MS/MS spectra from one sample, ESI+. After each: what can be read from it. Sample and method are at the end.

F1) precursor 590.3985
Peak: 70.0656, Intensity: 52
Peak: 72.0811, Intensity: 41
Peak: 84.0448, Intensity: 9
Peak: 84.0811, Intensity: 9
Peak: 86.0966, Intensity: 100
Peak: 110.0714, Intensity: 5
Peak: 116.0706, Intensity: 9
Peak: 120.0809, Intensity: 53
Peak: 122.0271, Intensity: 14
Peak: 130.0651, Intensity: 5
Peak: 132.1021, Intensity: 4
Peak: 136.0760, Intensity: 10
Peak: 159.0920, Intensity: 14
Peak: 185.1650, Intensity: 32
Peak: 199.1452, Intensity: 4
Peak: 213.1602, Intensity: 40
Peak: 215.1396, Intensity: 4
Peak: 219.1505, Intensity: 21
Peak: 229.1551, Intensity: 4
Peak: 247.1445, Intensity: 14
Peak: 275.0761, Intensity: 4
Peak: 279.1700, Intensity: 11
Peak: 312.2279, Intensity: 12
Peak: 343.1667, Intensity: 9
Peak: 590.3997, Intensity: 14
Low-mass fragments fit 159.0920 C10H11N2+, 136.0760 C8H10NO+, 116.0706 C5H10NO2+, 86.0966 C5H12N+, 84.0811 C5H10N+, 84.0448 C4H6NO+, 72.0811 C4H10N+, 70.0656 C4H8N+. Elutes at 202 s.

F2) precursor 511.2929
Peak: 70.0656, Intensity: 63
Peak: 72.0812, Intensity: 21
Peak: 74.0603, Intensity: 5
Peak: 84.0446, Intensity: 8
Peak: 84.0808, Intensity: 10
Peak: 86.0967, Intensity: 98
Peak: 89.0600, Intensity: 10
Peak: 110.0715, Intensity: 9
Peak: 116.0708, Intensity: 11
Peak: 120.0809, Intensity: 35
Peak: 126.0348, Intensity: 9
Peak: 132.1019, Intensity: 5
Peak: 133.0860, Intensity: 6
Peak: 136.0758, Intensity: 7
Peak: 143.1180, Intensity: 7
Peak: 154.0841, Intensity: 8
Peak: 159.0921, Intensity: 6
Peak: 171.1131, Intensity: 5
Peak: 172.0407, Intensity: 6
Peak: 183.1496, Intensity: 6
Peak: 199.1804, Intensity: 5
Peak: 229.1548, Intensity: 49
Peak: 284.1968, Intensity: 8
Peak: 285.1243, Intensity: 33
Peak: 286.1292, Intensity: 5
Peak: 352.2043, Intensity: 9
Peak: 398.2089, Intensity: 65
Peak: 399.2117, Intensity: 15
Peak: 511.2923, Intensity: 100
Tentative composition C26H40N4NaO5+. Another ion of the same compound would help confirm this. Elutes at 180 s.
Annotated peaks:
70.0656 C4H8N+
72.0812 C4H10N+
74.0603 C3H8NO+
84.0446 C4H6NO+
84.0808 C5H10N+
86.0967 C5H12N+
110.0715 C5H8N3+
116.0708 C5H10NO2+
132.1019 C6H14NO2+
136.0758 C8H10NO+
143.1180 C7H15N2O+
154.0841 C6H13NNaO2+
159.0921 C10H11N2+
171.1131 C8H15N2O2+
183.1496 C10H19N2O+
199.1804 C11H23N2O+
229.1548 C11H21N2O3+
284.1968 C14H26N3O3+
285.1243 C16H17N2O3+
511.2923 C26H40N4NaO5+ precursor

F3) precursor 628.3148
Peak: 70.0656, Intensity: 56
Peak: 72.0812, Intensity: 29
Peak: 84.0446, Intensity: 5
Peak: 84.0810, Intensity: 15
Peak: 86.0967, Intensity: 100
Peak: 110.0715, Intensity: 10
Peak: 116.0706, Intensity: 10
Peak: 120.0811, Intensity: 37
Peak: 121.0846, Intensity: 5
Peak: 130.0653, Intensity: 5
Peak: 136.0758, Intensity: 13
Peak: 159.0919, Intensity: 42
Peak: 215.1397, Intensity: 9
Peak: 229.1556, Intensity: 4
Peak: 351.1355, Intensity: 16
Ion C35H42N5O6+, likely [M+H]+ of C35H41N5O6; structure open. Elutes at 192 s.
Annotated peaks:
70.0656 C4H8N+
72.0812 C4H10N+
84.0446 C4H6NO+
84.0810 C5H10N+
86.0967 C5H12N+
110.0715 C5H8N3+
116.0706 C5H10NO2+
130.0653 C9H8N+
136.0758 C8H10NO+
159.0919 C10H11N2+
215.1397 C10H19N2O3+
229.1556 C11H21N2O3+
351.1355 C20H19N2O4+

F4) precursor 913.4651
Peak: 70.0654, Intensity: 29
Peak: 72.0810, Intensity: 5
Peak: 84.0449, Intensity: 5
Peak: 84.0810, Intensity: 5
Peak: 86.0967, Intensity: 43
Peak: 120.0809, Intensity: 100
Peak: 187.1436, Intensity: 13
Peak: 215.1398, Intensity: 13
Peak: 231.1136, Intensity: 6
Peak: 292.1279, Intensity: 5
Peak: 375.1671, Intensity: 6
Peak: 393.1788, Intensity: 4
Low-mass fragments fit 86.0967 C5H12N+, 84.0449 C4H6NO+, 70.0654 C4H8N+. Elutes at 211 s.

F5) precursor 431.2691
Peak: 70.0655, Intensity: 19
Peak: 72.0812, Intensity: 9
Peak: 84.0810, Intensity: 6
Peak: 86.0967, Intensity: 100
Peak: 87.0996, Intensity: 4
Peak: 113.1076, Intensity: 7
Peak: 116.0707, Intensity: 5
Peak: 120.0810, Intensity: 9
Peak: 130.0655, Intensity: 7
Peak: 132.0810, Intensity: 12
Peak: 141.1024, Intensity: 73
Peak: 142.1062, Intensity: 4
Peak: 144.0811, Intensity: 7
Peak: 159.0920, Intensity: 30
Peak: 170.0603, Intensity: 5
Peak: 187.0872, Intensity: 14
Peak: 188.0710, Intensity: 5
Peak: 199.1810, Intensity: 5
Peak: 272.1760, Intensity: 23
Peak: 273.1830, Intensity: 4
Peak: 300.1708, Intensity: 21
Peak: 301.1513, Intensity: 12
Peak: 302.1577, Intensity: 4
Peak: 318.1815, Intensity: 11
Low-mass fragments fit 159.0920 C10H11N2+, 144.0811 C10H10N+, 132.0810 C9H10N+, 130.0655 C9H8N+, 116.0707 C5H10NO2+, 113.1076 C6H13N2+, 86.0967 C5H12N+, 84.0810 C5H10N+, 72.0812 C4H10N+, 70.0655 C4H8N+. Formula candidates: C28H35N2O2+ 0.42. Elutes at 178 s.

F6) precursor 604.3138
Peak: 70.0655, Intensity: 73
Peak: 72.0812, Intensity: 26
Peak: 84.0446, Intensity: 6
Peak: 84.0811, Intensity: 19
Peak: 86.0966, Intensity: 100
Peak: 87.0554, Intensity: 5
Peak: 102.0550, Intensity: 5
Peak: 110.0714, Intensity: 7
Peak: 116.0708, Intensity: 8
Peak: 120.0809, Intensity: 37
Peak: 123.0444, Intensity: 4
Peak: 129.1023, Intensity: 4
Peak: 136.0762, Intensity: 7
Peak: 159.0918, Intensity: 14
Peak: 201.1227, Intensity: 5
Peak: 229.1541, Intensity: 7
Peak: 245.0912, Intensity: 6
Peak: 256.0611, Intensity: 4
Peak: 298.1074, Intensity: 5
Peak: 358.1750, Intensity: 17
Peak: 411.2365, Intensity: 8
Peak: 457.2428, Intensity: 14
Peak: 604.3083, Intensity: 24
Ion C31H43N5NaO6+, likely [M+Na]+ of C31H43N5O6; structure open. Another ion of the same compound would help confirm this. Elutes at 199 s.
Annotated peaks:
70.0655 C4H8N+
72.0812 C4H10N+
84.0446 C4H6NO+
84.0811 C5H10N+
86.0966 C5H12N+
87.0554 C3H7N2O+
102.0550 C4H8NO2+
110.0714 C5H8N3+
116.0708 C5H10NO2+
123.0444 C7H7O2+
136.0762 C8H10NO+
159.0918 C10H11N2+
201.1227 C9H17N2O3+
229.1541 C11H21N2O3+
411.2365 C21H32N4NaO3+
604.3083 C31H43N5NaO6+ precursor

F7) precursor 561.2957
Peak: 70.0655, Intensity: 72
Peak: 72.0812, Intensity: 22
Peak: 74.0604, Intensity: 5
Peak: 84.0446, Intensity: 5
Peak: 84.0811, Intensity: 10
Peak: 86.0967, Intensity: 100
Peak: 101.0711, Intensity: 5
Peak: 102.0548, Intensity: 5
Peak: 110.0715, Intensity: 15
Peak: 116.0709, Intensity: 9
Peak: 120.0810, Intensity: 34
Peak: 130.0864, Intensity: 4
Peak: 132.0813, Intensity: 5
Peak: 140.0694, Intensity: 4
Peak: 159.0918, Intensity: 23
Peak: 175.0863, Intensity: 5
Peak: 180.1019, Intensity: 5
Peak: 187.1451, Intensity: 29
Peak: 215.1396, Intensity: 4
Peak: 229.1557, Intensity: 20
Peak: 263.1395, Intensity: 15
Low-mass fragments fit 159.0918 C10H11N2+, 116.0709 C5H10NO2+, 102.0548 C4H8NO2+, 86.0967 C5H12N+, 84.0811 C5H10N+, 72.0812 C4H10N+, 70.0655 C4H8N+. Formula candidates: C33H41N2O6+ 0.13. Elutes at 201 s.

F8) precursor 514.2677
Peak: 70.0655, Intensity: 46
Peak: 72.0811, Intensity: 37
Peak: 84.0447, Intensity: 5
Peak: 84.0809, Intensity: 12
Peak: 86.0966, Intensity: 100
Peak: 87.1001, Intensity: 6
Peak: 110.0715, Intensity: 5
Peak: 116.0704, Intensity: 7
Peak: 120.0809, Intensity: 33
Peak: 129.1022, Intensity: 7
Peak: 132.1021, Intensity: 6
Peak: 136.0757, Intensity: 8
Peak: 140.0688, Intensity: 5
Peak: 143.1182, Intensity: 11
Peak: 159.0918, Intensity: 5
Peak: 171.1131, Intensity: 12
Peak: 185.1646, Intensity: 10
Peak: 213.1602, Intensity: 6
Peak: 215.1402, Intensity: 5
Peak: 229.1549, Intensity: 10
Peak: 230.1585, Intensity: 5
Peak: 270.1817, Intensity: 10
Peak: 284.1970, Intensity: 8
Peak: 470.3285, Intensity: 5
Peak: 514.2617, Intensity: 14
Tentative composition C26H36N5O6+. Another ion of the same compound would help confirm this. Elutes at 178 s.
Annotated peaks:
70.0655 C4H8N+
72.0811 C4H10N+
84.0447 C4H6NO+
84.0809 C5H10N+
86.0966 C5H12N+
110.0715 C5H8N3+
116.0704 C5H10NO2+
132.1021 C6H14NO2+
136.0757 C8H10NO+
143.1182 C7H15N2O+
159.0918 C10H11N2+
171.1131 C8H15N2O2+
185.1646 C10H21N2O+
213.1602 C11H21N2O2+
215.1402 C10H19N2O3+
229.1549 C11H21N2O3+
270.1817 C13H24N3O3+
284.1970 C14H26N3O3+
514.2617 C26H36N5O6+ precursor

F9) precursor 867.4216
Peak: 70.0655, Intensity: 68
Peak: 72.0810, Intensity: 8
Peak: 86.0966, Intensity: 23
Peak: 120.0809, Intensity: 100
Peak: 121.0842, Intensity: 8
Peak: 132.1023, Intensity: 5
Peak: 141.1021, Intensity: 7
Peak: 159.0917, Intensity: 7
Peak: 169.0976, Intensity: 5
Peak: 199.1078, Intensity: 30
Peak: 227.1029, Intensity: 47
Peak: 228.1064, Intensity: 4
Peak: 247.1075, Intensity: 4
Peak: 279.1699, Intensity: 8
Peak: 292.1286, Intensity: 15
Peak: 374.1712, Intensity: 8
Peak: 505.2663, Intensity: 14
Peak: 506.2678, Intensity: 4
Tentative composition C42H59N8O12+. Elutes at 190 s.
Annotated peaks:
70.0655 C4H8N+
72.0810 C4H10N+
86.0966 C5H12N+
132.1023 C6H14NO2+
141.1021 C7H13N2O+
159.0917 C10H11N2+
169.0976 C8H13N2O2+
199.1078 C9H15N2O3+
247.1075 C13H15N2O3+
279.1699 C15H23N2O3+
292.1286 C14H18N3O4+

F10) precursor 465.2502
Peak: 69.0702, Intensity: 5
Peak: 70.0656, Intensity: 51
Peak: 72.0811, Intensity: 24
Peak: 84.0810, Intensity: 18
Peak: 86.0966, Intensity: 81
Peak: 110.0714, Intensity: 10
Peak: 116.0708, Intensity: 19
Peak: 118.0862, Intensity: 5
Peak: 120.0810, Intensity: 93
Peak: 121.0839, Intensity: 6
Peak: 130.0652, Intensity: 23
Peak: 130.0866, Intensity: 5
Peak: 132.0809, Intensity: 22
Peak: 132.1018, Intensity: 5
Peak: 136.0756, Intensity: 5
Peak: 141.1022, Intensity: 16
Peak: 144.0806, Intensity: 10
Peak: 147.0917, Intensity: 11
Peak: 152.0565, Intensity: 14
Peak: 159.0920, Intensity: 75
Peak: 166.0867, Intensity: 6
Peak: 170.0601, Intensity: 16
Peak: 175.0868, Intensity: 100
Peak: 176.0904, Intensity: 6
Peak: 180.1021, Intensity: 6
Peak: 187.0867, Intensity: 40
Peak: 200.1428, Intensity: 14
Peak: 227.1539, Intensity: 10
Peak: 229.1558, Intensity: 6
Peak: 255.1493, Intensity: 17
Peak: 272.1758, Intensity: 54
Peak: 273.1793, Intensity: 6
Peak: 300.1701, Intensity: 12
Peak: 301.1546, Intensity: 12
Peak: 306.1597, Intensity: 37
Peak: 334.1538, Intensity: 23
Ion C26H33N4O4+, likely [M+H]+ of C26H32N4O4; structure open. Elutes at 194 s.
Chance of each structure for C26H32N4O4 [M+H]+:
23% CCC(C)C(NC(=O)C(N)Cc1c[nH]c2ccccc12)C(=O)NC(Cc1ccccc1)C(=O)O
4% CCC(C)C(NC(=O)C(Cc1c[nH]c2ccccc12)NC(=O)C(N)Cc1ccccc1)C(=O)O
73% other
Annotated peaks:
69.0702 C5H9+
70.0656 C4H8N+
72.0811 C4H10N+
84.0810 C5H10N+
86.0966 C5H12N+
110.0714 C5H8N3+
116.0708 C5H10NO2+
118.0862 C5H12NO2+
130.0652 C9H8N+
130.0866 C6H12NO2+
132.0809 C9H10N+
132.1018 C6H14NO2+
136.0756 C8H10NO+
141.1022 C7H13N2O+
144.0806 C10H10N+
147.0917 C9H11N2+
159.0920 C10H11N2+
166.0867 C9H12NO2+
170.0601 C11H8NO+
175.0868 C10H11N2O+
180.1021 C10H14NO2+
187.0867 C11H11N2O+
200.1428 C14H18N+
227.1539 C15H19N2+
229.1558 C11H21N2O3+
255.1493 C16H19N2O+
272.1758 C16H22N3O+
300.1701 C17H22N3O2+
301.1546 C17H21N2O3+
306.1597 C19H20N3O+
334.1538 C20H20N3O2+

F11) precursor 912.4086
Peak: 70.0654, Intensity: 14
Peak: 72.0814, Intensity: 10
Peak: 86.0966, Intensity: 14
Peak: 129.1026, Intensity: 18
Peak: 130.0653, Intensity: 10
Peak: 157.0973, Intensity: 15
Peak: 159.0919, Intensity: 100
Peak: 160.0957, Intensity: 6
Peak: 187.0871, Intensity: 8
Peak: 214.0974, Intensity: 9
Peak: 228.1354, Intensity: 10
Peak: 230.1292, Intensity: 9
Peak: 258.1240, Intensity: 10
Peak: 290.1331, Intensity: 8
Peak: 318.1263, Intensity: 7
Low-mass fragments fit 159.0919 C10H11N2+, 130.0653 C9H8N+, 86.0966 C5H12N+, 72.0814 C4H10N+, 70.0654 C4H8N+. Elutes at 204 s.

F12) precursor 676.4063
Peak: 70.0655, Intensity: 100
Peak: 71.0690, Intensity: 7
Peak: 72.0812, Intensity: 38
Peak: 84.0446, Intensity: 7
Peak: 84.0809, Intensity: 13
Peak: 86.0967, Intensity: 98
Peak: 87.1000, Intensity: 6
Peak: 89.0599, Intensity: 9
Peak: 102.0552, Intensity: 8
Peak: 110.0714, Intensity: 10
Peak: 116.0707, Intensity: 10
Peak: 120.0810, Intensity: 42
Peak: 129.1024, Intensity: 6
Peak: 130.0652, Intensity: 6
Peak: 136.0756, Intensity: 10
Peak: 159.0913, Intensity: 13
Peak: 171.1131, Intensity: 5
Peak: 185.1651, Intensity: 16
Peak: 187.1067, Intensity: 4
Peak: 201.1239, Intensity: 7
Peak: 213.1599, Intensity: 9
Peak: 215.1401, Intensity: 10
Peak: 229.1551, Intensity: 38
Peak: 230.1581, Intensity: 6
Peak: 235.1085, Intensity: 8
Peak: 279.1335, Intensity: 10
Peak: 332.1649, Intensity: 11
Low-mass fragments fit 159.0913 C10H11N2+, 130.0652 C9H8N+, 116.0707 C5H10NO2+, 102.0552 C4H8NO2+, 89.0599 C4H9O2+, 86.0967 C5H12N+, 84.0809 C5H10N+, 84.0446 C4H6NO+, 72.0812 C4H10N+, 70.0655 C4H8N+. Elutes at 179 s.

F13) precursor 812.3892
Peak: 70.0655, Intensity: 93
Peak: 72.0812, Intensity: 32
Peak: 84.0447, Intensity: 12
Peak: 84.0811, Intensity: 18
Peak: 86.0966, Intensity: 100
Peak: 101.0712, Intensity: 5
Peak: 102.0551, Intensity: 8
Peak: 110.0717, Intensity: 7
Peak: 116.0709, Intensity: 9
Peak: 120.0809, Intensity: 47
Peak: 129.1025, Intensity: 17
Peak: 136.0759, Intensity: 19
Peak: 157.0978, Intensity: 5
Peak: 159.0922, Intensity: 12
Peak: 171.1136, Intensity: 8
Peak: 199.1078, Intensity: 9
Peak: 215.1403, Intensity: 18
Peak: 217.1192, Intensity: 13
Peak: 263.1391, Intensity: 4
Low-mass fragments fit 159.0922 C10H11N2+, 116.0709 C5H10NO2+, 102.0551 C4H8NO2+, 86.0966 C5H12N+, 84.0811 C5H10N+, 84.0447 C4H6NO+, 72.0812 C4H10N+, 70.0655 C4H8N+. Elutes at 178 s.

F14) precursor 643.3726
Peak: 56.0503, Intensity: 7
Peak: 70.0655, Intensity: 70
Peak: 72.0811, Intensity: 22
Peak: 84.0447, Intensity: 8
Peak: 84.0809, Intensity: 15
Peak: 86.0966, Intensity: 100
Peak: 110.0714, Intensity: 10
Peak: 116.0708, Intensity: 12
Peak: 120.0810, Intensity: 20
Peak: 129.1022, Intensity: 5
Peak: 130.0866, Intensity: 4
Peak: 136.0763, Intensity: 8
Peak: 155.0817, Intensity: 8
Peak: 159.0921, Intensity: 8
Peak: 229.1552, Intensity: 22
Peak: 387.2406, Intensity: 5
Low-mass fragments fit 159.0921 C10H11N2+, 136.0763 C8H10NO+, 116.0708 C5H10NO2+, 86.0966 C5H12N+, 84.0809 C5H10N+, 84.0447 C4H6NO+, 72.0811 C4H10N+, 70.0655 C4H8N+, 56.0503 C3H6N+. Elutes at 192 s.

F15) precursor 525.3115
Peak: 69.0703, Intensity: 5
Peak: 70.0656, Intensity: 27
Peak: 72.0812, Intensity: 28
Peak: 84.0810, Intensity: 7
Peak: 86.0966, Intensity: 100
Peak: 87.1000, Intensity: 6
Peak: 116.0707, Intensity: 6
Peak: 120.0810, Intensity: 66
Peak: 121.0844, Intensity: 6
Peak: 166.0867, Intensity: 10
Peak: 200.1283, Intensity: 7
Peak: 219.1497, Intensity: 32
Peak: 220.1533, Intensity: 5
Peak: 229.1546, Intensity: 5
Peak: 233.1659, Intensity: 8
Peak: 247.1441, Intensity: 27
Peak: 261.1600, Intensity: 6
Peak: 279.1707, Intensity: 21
Low-mass fragments fit 116.0707 C5H10NO2+, 86.0966 C5H12N+, 84.0810 C5H10N+, 72.0812 C4H10N+, 70.0656 C4H8N+. Elutes at 195 s.

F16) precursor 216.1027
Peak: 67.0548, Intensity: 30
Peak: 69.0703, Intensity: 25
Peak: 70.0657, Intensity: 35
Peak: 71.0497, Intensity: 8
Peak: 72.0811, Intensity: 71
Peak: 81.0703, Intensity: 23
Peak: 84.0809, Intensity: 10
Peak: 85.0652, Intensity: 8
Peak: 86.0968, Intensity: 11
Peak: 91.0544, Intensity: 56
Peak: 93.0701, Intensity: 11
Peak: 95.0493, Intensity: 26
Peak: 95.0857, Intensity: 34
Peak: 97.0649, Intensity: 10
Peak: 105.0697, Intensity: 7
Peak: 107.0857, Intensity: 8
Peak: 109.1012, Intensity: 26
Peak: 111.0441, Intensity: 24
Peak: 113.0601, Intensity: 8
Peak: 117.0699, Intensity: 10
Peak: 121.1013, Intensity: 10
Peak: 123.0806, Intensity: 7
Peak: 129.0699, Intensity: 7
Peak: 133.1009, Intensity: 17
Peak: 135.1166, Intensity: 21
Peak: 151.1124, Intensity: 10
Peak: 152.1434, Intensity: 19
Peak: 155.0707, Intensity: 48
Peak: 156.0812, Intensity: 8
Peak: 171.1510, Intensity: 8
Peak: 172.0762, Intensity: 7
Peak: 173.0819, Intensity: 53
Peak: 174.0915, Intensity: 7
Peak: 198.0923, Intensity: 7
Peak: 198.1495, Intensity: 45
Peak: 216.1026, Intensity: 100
Ion formula C13H14NO2+; adduct and structure open. This scan alone may not settle the call. Elutes at 181 s.
Annotated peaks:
67.0548 C5H7+
69.0703 C5H9+
70.0657 C4H8N+
71.0497 C4H7O+
81.0703 C6H9+
84.0809 C5H10N+
85.0652 C5H9O+
91.0544 C7H7+
93.0701 C7H9+
95.0493 C6H7O+
95.0857 C7H11+
97.0649 C6H9O+
105.0697 C8H9+
107.0857 C8H11+
111.0441 C6H7O2+
113.0601 C6H9O2+
117.0699 C9H9+ loss of C4H5NO2
123.0806 C8H11O+ loss of C5H3NO
129.0699 C10H9+ loss of C3H5NO2
133.1009 C10H13+ loss of C3HNO2
156.0812 C11H10N+ loss of C2H4O2
172.0762 C11H10NO+ loss of C2H4O
174.0915 C11H12NO+ loss of C2H2O
198.0923 C13H12NO+ loss of H2O
216.1026 C13H14NO2+ precursor

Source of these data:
Species: Mus musculus
MS platform: Q Exactive
Method: C18 UHPLC, Q Exactive, positive mode
Material: feces
Strain: C57BL/6N
Study: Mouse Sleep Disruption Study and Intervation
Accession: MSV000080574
